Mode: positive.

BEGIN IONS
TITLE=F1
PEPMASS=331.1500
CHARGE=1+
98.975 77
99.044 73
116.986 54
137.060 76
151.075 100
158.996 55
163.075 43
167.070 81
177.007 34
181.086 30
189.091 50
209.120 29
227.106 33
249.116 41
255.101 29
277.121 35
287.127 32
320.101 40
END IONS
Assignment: Likely calcium adduct ion: CaC14H29NO3S+. Estimated probability 0.54. RT = 2.2 min

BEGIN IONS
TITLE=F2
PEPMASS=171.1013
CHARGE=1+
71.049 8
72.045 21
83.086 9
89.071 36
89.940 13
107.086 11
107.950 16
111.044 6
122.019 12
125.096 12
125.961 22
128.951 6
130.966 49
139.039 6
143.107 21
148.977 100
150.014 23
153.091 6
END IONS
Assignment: Composition C9H15O3+; not identified further. This scan alone may not settle the call. Much of the strong signal is not assigned to this ion. RT = 2.2 min

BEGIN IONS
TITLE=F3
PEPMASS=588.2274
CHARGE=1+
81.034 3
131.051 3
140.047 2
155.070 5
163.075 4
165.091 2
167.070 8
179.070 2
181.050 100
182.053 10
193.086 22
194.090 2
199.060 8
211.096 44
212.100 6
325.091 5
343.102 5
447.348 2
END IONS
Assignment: Likely formula C26H34O14 ([M+NH4]+, ion C26H38NO14+). Estimated probability 0.73. RT = 2.2 min.
Peak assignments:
- 343.102 C15H19O9+
- 325.091 C15H17O8+
- 211.096 C11H15O4+
- 199.060 C9H11O5+
- 193.086 C11H13O3+
- 181.050 C9H9O4+
- 167.070 C9H11O3+
- 155.070 C8H11O3+

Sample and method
Species: Homo sapiens
Mass spectrometer: Q Exactive
Preparation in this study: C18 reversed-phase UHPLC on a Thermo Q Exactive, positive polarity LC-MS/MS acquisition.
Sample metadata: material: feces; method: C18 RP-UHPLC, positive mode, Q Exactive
Data set: ONR HumanStudy
